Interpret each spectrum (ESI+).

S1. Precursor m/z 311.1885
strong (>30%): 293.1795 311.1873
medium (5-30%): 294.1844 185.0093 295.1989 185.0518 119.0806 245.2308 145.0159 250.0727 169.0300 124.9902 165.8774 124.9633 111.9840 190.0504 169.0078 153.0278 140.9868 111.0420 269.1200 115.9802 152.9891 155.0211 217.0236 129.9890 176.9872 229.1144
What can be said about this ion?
Tentative formulas, best first: C15H27N4OS+ 0.27. Retention time: 639 s.

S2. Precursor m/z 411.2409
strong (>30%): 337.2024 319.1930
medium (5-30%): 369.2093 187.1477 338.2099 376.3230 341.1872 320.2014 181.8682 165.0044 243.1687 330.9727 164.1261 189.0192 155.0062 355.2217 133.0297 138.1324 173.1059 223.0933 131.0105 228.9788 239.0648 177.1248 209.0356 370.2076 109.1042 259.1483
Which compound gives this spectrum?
Low-mass fragments fit 164.1261 C7H18NO3+. Retention time: 667 s.

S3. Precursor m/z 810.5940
strong (>30%): 184.0733
medium (5-30%): 627.5221 393.0388 493.3611 [C26H54O6P+] 599.7579 111.9330 569.0527 484.3406 [C23H51NO7P+] 569.2854 336.9413 359.1864 501.0873 281.1053 421.2411 553.3111 353.0497 627.0952 261.1257 [C19H17O+] 373.1816 755.8856 806.8710 278.8907 653.2329 212.0766 552.8337 695.3516 697.4471 443.2645
Which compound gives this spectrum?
Probably PC 38:4, C46H84NO8P, as [M+H]+. This scan alone may not settle the call. Retention time: 721 s.

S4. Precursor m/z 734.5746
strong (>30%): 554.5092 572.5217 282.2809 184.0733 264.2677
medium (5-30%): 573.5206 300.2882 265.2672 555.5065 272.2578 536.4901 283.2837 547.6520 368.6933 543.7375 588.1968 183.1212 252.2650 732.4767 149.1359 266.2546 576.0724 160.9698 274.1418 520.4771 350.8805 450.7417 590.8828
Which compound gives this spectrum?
Mass differences fit C6H10O5 to 572.5217, C6H12O6 to 554.5092. Retention time: 746 s.

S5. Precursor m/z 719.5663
strong (>30%): 184.0729 [C5H15NO4P+]
medium (5-30%): 717.4990 264.2627 185.0766 125.0086 717.8214 516.2905 429.3309 406.2557 568.8492 506.6810 97.0700 443.2942 173.0092 [C5H6N2O3P+] 672.0811 716.1085 719.5685 [C39H80N2O7P+ precursor] 98.9813 319.1722 545.2285 186.0787 171.1087 410.3012 [C20H45NO5P+]
weak (<5%): 339.2908 104.1098 254.1462 355.2623 [C24H35O2+] 372.9514
Identity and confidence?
Best ion formula, uncertain: C39H80N2O7P+. Retention time: 749 s.

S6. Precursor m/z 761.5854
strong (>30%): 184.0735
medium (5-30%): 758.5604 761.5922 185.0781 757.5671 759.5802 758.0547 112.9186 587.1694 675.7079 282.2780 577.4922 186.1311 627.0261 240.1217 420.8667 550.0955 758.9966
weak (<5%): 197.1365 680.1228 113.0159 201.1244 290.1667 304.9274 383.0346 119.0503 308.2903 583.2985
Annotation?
A weak lead: PC 34:1, C42H82NO8P, [M+H]+. The selected precursor is its M+1 isotope peak. Retention time: 750 s.

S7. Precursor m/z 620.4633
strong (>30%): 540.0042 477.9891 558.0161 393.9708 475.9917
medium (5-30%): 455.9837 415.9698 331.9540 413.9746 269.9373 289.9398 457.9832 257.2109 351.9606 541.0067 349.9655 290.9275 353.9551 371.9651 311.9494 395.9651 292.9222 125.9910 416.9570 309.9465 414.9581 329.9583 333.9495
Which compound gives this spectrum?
Best ion formula, uncertain: C33H67NO7P+. This scan alone may not settle the call. Some main peaks are unassigned, so the spectrum may be mixed. Retention time: 768 s.

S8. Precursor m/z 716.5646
strong (>30%): 264.2672 [C18H34N+] 518.4866 [C34H64NO2+ (C6H14O7 lost)]
medium (5-30%): 265.2722 252.2675 [C17H34N+] 519.5016 536.4935 [C38H64O+•] 506.4916 [C33H64NO2+] 698.5497 [C40H76NO8+ (H2O lost)] 520.5067 [C34H66NO2+ (C6H12O7 lost)] 282.2756 [C18H36NO+] 272.2598 537.5024 [C38H65O+ (C2H13NO8 lost)] 184.0813 [C5H14NO6+] 253.2641 521.5058 508.4982 699.5706 493.1845 266.2664 332.2850
weak (<5%): 137.9735 254.2512 590.0082 282.8264 574.7881 169.0271 538.8895 144.0780
Annotation?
A weak lead: HexCer 34:1;O3, C40H77NO9, [M+H]+. Retention time: 771 s.

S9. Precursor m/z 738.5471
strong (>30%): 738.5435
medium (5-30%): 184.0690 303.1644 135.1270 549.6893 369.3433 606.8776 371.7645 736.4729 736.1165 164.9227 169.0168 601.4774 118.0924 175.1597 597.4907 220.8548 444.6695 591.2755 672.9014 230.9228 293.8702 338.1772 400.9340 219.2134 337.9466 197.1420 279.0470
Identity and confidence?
Best ion formula, uncertain: C42H77NO7P+. This scan alone may not settle the call. Retention time: 773 s.

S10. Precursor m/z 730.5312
strong (>30%): 184.0743 [C12H10NO+]
medium (5-30%): 727.4673 730.5408 [C40H77NO8P+ precursor] 185.0735 726.7941 145.9955 125.0000 [C2H6O4P+] 727.5222 126.0023 207.0609 339.2896 157.1246 698.8095 215.1659 482.7655 546.5164 279.0072 282.8165 503.6704 672.7776 695.4360 290.3260 449.7157 590.5789 728.4583 219.1575 [C11H23O4+] 269.0254 272.2602
What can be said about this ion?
C40H77NO8P+; most likely C40H76NO8P as [M+H]+. No structure assigned. Likely class: Glycerophospholipids. This scan alone may not settle the call. Retention time: 779 s.

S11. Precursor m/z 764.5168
strong (>30%): 623.5011 [C41H67O4+ (C2H8NO4P lost)] 184.0733 624.4955
medium (5-30%): 625.5041 313.2659 415.2759 762.6145 509.8528 73.9691 226.1718 416.3133 [C26H42NO3+] 651.7385 146.9155 119.0828 123.1154 [C9H15+] 274.0165 498.8846 201.1582 284.9927 371.2536 761.4958 213.1649 169.1017 293.2191 349.8300 503.0406 343.2097 106.0677
Which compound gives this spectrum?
Best ion formula, uncertain: C43H75NO8P+. Likely class: Glycerophospholipids. This scan alone may not settle the call. Retention time: 787 s.

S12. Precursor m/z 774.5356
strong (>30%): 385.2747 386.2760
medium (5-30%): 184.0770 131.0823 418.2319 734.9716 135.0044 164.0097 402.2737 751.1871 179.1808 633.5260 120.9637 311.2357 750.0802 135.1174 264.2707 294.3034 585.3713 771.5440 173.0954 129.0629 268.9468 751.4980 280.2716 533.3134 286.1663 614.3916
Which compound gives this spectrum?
Best ion formula, uncertain: C45H77NO7P+. This scan alone may not settle the call. Retention time: 803 s.

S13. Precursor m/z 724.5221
strong (>30%): 361.2733 [C23H37O3+] 362.2698 [C22H36NO3+] 203.1799 [C15H23+] 364.2577 [C18H39NO4P+]
medium (5-30%): 279.2653 [C19H35O+] 721.4639 266.2852 129.0533 [C6H9O3+] 722.1719 722.4774 365.2500 121.1007 [C9H13+] 247.8144 583.5030 [C39H67O3+ (C2H8NO4P lost)] 534.3207 721.4788 501.0606 219.1709 124.0816 271.2344 108.0859 362.3088 287.2495 122.1042 722.9519 130.0579 585.5209 [C39H69O3+ (C2H6NO4P lost)] 638.1880
Which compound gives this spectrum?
C41H75NO7P+; most likely C41H74NO7P as [M+H]+. No structure assigned. Likely class: Glycerophospholipids. Retention time: 804 s.

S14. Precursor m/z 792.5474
strong (>30%): 651.5318 [C43H71O4+ (C2H8NO4P lost)] 652.5395 [C39H75NO4P+ (C6H4O4 lost)] 184.0755 [C12H10NO+] 789.8593
medium (5-30%): 790.2062 185.0828 [C12H11NO+•] 190.9075 354.2753 117.0695 [C9H9+] 653.5360 654.5591 790.5860 144.0802 [C10H10N+] 362.6879 610.5624 125.1348 560.0121 131.0827 437.9052 636.9372 565.0250 524.4076 186.1338 294.9323 770.1741 109.0973 181.0293 409.2738
Which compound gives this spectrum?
Best ion formula, uncertain: C45H79NO8P+. Retention time: 814 s.

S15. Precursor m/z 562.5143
strong (>30%): 264.2669 [C18H34N+]
medium (5-30%): 252.2688 [C17H34N+] 282.2776 [C18H36NO+] 265.2703 544.5002 266.2690 264.3151
weak (<5%): 283.2847 262.2497 527.4948 537.8550 206.1596 545.5166 272.9797 280.1618
What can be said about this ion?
A weak lead: Cer 36:3;O2, C36H67NO3, [M+H]+. Retention time: 818 s.

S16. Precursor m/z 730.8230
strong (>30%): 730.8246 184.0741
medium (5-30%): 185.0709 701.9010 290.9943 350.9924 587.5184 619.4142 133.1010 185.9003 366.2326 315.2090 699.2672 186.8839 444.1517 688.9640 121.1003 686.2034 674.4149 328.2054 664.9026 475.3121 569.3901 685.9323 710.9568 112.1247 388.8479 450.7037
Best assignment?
Low-mass fragments fit 133.1010 C10H13+, 121.1003 C9H13+. Retention time: 837 s.

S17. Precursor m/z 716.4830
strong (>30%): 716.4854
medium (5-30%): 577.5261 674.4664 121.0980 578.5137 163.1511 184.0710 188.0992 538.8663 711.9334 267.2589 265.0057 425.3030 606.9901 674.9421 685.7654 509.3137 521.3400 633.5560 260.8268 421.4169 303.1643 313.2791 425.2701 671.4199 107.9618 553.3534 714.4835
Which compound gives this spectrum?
Best ion formula, uncertain: C38H71NO9P+. Retention time: 840 s.

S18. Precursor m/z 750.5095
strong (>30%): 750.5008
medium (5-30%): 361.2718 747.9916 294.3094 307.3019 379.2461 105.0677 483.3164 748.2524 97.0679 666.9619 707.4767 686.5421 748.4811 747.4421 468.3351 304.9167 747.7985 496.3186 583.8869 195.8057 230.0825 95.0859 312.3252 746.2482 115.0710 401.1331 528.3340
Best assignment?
Best ion formula, uncertain: C42H73NO8P+. This scan alone may not settle the call. Retention time: 849 s.

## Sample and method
Source: Mus musculus
Instrument: maXis
Preparation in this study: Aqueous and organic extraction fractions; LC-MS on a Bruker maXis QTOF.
Run details: extract: aqueous
Study: Mouse dataset
Keywords: Mouse
